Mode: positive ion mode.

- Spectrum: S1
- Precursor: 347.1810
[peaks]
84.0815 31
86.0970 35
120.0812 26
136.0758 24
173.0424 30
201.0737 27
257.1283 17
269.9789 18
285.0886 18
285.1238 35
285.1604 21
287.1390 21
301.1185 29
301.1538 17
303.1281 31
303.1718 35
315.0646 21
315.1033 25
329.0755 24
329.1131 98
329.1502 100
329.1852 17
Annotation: Fragments with one fitting formula: 136.0758 C8H10NO+, 120.0812 C8H10N+, 86.0970 C5H12N+, 84.0815 C5H10N+. Possible markers: 136.0758 (tyrosine immonium), 120.0812 (phenylalanine immonium), 86.0970 (leucine or isoleucine immonium). No confident formula. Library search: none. Retention time: 0.6 min.

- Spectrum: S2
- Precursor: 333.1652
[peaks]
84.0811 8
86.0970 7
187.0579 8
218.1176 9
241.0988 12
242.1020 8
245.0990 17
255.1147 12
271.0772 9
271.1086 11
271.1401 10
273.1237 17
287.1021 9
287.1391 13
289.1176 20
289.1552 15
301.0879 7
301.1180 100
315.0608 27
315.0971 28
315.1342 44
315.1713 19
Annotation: Fragments with one fitting formula: 86.0970 C5H12N+, 84.0811 C5H10N+. No confident formula. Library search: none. Retention time: 0.6 min.

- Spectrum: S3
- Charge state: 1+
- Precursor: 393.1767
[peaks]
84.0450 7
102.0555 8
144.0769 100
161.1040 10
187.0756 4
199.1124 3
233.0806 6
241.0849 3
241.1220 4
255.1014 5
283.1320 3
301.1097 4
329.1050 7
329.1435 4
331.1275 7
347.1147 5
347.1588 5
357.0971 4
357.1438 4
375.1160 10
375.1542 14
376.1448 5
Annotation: Fragments with one fitting formula: 144.0769 C5H10N3O2+, 102.0555 C4H8NO2+, 84.0450 C4H6NO+. Ranked ion formulas (unconfirmed): C18H25N4O6+, score 0.14. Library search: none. Retention time: 3.3 min.

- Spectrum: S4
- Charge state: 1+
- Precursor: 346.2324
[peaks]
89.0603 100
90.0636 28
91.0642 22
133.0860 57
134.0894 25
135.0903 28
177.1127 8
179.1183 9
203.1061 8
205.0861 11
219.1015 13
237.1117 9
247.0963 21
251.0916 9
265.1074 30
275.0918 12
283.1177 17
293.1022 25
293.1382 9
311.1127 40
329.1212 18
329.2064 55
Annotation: Neutral losses: NH3 to 329.2064. Fragments with one fitting formula: 89.0603 C4H9O2+. Possible markers: 89.0603 (polyethylene glycol unit). No confident formula. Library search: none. Retention time: 3.3 min.

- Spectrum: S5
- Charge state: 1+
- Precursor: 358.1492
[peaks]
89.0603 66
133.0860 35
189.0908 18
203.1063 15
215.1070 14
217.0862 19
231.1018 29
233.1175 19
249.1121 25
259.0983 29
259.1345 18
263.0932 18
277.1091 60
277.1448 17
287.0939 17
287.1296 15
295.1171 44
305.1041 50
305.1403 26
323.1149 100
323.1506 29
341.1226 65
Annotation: C16H24NO8+; most likely C16H20O8 as [M+NH4]+. No structure assigned. Retention time: 3.6 min.

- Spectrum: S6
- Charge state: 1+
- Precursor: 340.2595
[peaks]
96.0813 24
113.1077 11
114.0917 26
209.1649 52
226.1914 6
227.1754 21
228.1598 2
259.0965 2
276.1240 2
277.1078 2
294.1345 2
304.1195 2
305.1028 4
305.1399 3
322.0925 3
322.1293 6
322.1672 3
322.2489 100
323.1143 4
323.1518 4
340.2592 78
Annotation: Composition C18H34N3O3+; not identified further. Likely class: Lactams. (p = 0.98). Retention time: 3.7 min.
Peaks: 340.2592 C18H34N3O3+ precursor; 227.1754 C12H23N2O2+; 226.1914 C12H24N3O+; 209.1649 C12H21N2O+; 114.0917 C6H12NO+; 113.1077 C6H13N2+; 96.0813 C6H10N+

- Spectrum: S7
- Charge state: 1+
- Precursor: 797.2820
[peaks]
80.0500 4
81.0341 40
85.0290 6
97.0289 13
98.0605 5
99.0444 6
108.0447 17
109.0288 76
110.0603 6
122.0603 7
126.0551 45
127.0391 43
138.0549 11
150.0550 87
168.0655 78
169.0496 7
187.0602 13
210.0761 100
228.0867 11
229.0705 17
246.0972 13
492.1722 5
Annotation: Tentative composition C32H49N2O21+. (p = 0.55). Retention time: 4.0 min.
Peaks: 492.1722 C20H30NO13+; 246.0972 C10H16NO6+; 229.0705 C10H13O6+; 228.0867 C10H14NO5+; 210.0761 C10H12NO4+; 187.0602 C8H11O5+; 169.0496 C8H9O4+; 168.0655 C8H10NO3+; 150.0550 C8H8NO2+; 138.0549 C7H8NO2+; 127.0391 C6H7O3+; 126.0551 C6H8NO2+; 122.0603 C7H8NO+; 110.0603 C6H8NO+; 109.0288 C6H5O2+; 108.0447 C6H6NO+; 99.0444 C5H7O2+; 98.0605 C5H8NO+; 97.0289 C5H5O2+; 85.0290 C4H5O2+; 81.0341 C5H5O+; 80.0500 C5H6N+

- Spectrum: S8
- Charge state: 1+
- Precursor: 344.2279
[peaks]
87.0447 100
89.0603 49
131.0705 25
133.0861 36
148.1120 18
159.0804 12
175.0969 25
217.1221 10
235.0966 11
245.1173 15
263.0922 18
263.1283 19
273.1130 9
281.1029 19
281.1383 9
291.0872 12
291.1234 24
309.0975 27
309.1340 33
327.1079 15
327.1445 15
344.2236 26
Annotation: [M+NH4]+ of C14H30O8; best candidate, uncertain: heptaethylene glycol, OCCOCCOCCOCCOCCOCCOCCO. (p = 0.64). Retention time: 4.0 min.
Peaks: 175.0969 C8H15O4+; 159.0804 C11H11O+; 131.0705 C6H11O3+; 89.0603 C4H9O2+; 87.0447 C4H7O2+
Chance of each structure for C14H30O8 [M+NH4]+: 0.64 heptaethylene glycol, OCCOCCOCCOCCOCCOCCOCCO; 0.36 not listed

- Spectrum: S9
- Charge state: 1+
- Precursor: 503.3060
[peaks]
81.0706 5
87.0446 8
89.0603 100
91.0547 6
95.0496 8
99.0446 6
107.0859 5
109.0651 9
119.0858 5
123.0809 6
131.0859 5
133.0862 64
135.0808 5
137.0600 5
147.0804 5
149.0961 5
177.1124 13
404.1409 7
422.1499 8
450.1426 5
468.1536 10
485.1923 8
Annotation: Likely undecaethylene glycol, OCCOCCOCCOCCOCCOCCOCCOCCOCCOCCOCCO (C22H46O12, [M+H]+). (p = 0.75). Retention time: 4.3 min.
Peaks: 177.1124 C8H17O4+; 149.0961 C10H13O+; 147.0804 C10H11O+; 137.0600 C8H9O2+; 135.0808 C9H11O+; 131.0859 C10H11+; 123.0809 C8H11O+; 119.0858 C9H11+; 109.0651 C7H9O+; 107.0859 C8H11+; 99.0446 C5H7O2+; 95.0496 C6H7O+; 91.0547 C7H7+; 89.0603 C4H9O2+; 87.0446 C4H7O2+; 81.0706 C6H9+
Chance of each structure for C22H46O12 [M+H]+: 0.75 undecaethylene glycol, OCCOCCOCCOCCOCCOCCOCCOCCOCCOCCOCCO; 0.25 not listed

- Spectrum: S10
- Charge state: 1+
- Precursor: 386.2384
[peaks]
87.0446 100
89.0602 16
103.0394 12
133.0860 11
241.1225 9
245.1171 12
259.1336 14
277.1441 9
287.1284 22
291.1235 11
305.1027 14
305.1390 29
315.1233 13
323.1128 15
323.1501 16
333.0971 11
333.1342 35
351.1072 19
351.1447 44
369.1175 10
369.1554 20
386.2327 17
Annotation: C16H36NO9+; most likely C16H32O9 as [M+NH4]+. No structure assigned. Some main peaks are unassigned, so the spectrum may be mixed. Retention time: 4.3 min.

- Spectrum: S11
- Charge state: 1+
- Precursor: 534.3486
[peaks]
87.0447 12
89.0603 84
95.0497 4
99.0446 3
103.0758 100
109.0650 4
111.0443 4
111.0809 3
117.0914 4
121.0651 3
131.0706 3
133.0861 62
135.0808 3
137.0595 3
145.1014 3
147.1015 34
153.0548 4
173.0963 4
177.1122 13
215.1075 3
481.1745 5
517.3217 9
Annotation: Likely COCCOCCOCCOCCOCCOCCOCCOCCOCCOCCOCCO (C23H48O12, [M+NH4]+). Likely class: Organooxygen compounds. (p = 0.75). Retention time: 4.9 min.
Peaks: 177.1122 C8H17O4+; 173.0963 C12H13O+; 153.0548 C8H9O3+; 147.1015 C7H15O3+; 117.0914 C6H13O2+; 103.0758 C5H11O2+; 89.0603 C4H9O2+; 87.0447 C4H7O2+
Chance of each structure for C23H48O12 [M+NH4]+: 0.75 COCCOCCOCCOCCOCCOCCOCCOCCOCCOCCOCCO; 0.25 not listed

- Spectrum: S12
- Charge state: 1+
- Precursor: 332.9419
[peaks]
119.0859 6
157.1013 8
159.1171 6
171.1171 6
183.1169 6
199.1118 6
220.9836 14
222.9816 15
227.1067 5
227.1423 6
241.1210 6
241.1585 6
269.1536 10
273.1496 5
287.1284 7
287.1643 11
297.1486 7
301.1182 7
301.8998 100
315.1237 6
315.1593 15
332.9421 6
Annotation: Neutral losses: CH5N to 301.8998. Fragments with one fitting formula: 119.0859 C9H11+. No confident formula. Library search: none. Retention time: 6.2 min.

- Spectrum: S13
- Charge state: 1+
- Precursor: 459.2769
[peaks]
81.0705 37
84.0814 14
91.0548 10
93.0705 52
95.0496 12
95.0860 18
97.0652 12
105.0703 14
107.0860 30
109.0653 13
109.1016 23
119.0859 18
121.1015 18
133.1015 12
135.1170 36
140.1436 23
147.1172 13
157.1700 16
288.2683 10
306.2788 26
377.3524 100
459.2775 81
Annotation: Fragments with one fitting formula: 157.1700 C9H21N2+, 147.1172 C11H15+, 140.1436 C9H18N+, 135.1170 C10H15+, 121.1015 C9H13+, 119.0859 C9H11+, 109.1016 C8H13+, 109.0653 C7H9O+, 107.0860 C8H11+, 105.0703 C8H9+, 97.0652 C6H9O+, 95.0860 C7H11+, 95.0496 C6H7O+, 93.0705 C7H9+, 91.0548 C7H7+, 84.0814 C5H10N+, 81.0705 C6H9+. No confident formula. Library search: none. Retention time: 6.8 min.

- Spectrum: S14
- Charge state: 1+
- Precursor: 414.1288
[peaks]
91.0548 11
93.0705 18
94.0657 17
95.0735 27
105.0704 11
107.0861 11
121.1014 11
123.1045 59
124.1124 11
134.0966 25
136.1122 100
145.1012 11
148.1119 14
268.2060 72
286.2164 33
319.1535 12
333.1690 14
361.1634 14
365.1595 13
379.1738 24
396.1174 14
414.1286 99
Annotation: Fragments with one fitting formula: 136.1122 C9H14N+, 134.0966 C9H12N+, 124.1124 C8H14N+, 121.1014 C9H13+, 107.0861 C8H11+, 105.0704 C8H9+, 94.0657 C6H8N+, 93.0705 C7H9+, 91.0548 C7H7+. No confident formula. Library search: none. Retention time: 7.3 min.

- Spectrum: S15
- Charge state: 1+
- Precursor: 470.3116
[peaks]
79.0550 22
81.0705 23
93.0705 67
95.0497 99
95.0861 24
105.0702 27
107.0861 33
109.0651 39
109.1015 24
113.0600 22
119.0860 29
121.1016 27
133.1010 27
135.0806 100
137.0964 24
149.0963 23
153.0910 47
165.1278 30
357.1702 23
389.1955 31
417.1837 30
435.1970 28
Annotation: Tentative composition C25H44NO7+. (p = 0.63). Retention time: 7.7 min.
Peaks: 165.1278 C11H17O+; 153.0910 C9H13O2+; 149.0963 C10H13O+; 137.0964 C9H13O+; 135.0806 C9H11O+; 121.1016 C9H13+; 119.0860 C9H11+; 113.0600 C6H9O2+; 109.1015 C8H13+; 109.0651 C7H9O+; 107.0861 C8H11+; 105.0702 C8H9+; 95.0861 C7H11+; 95.0497 C6H7O+; 93.0705 C7H9+; 81.0705 C6H9+; 79.0550 C6H7+

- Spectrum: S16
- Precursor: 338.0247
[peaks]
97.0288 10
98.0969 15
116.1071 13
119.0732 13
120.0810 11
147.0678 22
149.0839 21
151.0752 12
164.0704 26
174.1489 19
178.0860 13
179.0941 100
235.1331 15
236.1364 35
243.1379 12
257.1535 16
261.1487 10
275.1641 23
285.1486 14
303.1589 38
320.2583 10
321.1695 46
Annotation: Fragments with one fitting formula: 120.0810 C8H10N+, 116.1071 C6H14NO+, 98.0969 C6H12N+, 97.0288 C5H5O2+. No confident formula. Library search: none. Retention time: 7.9 min.

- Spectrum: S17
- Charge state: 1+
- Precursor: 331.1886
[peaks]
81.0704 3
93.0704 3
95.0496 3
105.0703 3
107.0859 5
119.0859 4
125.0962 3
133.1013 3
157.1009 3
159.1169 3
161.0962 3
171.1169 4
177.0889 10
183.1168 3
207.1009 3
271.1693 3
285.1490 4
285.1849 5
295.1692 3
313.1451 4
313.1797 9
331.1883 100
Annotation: Neutral losses: H2O to 313.1797, 2 H2O to 295.1692, CH2O2 to 285.1849, C2H4O2 to 271.1693. Fragments with one fitting formula: 171.1169 C13H15+, 161.0962 C11H13O+, 159.1169 C12H15+, 125.0962 C8H13O+, 119.0859 C9H11+, 107.0859 C8H11+, 105.0703 C8H9+, 95.0496 C6H7O+, 93.0704 C7H9+, 81.0704 C6H9+. No confident formula. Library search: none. Retention time: 7.9 min.

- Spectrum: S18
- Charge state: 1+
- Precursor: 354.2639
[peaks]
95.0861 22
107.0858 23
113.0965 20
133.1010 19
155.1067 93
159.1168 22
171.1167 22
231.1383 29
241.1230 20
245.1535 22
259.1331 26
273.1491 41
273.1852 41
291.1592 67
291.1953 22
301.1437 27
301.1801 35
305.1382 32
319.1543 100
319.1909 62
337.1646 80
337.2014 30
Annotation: C20H36NO4+; most likely C20H32O4 as [M+NH4]+. No structure assigned. Some main peaks are unassigned, so the spectrum may be mixed. Retention time: 7.9 min.

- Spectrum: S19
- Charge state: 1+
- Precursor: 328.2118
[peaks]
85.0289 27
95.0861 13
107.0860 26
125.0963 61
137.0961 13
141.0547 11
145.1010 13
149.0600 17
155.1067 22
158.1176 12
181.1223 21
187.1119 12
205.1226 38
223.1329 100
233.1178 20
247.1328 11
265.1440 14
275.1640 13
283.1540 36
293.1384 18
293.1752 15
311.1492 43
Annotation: C17H30NO5+; most likely C17H26O5 as [M+NH4]+. No structure assigned. (p = 0.82). Retention time: 7.9 min.
Peaks: 293.1752 C17H25O4+ (loss of H2O + NH3); 283.1540 C15H23O5+ (loss of C2H7N); 265.1440 C15H21O4+ (loss of C2H9NO); 247.1328 C15H19O3+ (loss of C2H11NO2); 233.1178 C14H17O3+ (loss of C3H13NO2); 223.1329 C13H19O3+; 181.1223 C11H17O2+; 158.1176 C8H16NO2+; 155.1067 C9H15O2+; 149.0600 C9H9O2+; 141.0547 C7H9O3+; 137.0961 C9H13O+; 125.0963 C8H13O+; 107.0860 C8H11+; 95.0861 C7H11+; 85.0289 C4H5O2+

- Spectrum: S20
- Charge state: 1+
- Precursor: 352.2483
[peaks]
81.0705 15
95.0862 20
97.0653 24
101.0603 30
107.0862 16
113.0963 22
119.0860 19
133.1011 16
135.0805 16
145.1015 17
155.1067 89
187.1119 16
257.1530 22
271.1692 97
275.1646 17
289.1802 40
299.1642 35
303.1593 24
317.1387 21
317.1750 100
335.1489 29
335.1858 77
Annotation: C20H34NO4+; most likely C20H30O4 as [M+NH4]+. No structure assigned. (p = 0.94). Retention time: 8.2 min.
Peaks: 289.1802 C18H25O3+ (loss of C2H9NO); 275.1646 C17H23O3+ (loss of C3H11NO); 271.1692 C18H23O2+ (loss of C2H11NO2); 187.1119 C13H15O+; 155.1067 C9H15O2+; 135.0805 C9H11O+; 119.0860 C9H11+; 113.0963 C7H13O+; 107.0862 C8H11+; 101.0603 C5H9O2+; 97.0653 C6H9O+; 95.0862 C7H11+; 81.0705 C6H9+

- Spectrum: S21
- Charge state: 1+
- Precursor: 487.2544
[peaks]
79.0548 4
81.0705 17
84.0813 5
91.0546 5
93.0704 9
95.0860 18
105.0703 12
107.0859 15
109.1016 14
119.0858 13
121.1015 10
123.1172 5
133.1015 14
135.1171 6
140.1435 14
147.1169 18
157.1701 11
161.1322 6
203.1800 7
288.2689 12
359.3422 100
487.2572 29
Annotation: Fragments with one fitting formula: 157.1701 C9H21N2+, 147.1169 C11H15+, 140.1435 C9H18N+, 135.1171 C10H15+, 123.1172 C9H15+, 121.1015 C9H13+, 119.0858 C9H11+, 109.1016 C8H13+, 107.0859 C8H11+, 105.0703 C8H9+, 95.0860 C7H11+, 93.0704 C7H9+, 91.0546 C7H7+, 84.0813 C5H10N+, 81.0705 C6H9+. No confident formula. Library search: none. Retention time: 8.3 min.

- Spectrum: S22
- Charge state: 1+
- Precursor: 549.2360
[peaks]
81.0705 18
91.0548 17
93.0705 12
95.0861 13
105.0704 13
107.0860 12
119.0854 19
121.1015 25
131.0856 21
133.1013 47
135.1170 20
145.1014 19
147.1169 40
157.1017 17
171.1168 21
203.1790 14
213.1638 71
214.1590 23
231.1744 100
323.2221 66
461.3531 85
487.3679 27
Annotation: Tentatively the lipid SQMG 16:4 (C25H40O11S, [M+H]+). (p = 0.66). Retention time: 8.6 min.
Peaks: 323.2221 C19H31O4+; 231.1744 C16H23O+; 213.1638 C16H21+; 171.1168 C13H15+; 157.1017 C12H13+; 147.1169 C11H15+; 135.1170 C10H15+; 131.0856 C10H11+; 121.1015 C9H13+; 119.0854 C9H11+; 107.0860 C8H11+; 105.0704 C8H9+; 95.0861 C7H11+; 93.0705 C7H9+; 91.0548 C7H7+; 81.0705 C6H9+

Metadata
Source given for the study: environmental samples
Instrument: Q Exactive
Preparation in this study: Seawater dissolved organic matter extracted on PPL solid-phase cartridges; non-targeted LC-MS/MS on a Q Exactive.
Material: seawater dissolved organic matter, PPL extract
Extract: PPL solid-phase extraction
Setting: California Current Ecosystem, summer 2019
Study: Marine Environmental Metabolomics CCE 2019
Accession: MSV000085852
